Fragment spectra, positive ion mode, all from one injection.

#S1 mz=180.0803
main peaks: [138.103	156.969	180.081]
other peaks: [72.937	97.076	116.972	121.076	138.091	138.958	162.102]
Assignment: Formula: undetermined. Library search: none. RT 5.8 min.

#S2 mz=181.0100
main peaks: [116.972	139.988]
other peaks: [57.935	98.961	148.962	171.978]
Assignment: Likely inorganic or metal-containing ion. RT 6.0 min.

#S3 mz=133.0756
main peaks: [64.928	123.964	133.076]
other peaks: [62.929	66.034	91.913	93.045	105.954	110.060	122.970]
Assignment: Formula: undetermined. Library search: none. RT 13.9 min.

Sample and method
Instrument: Q Exactive
Run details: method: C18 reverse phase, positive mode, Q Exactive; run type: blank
Project: ONR Primary - Stool
Tags: GNPS, stool, sleep, metabolomics
Repository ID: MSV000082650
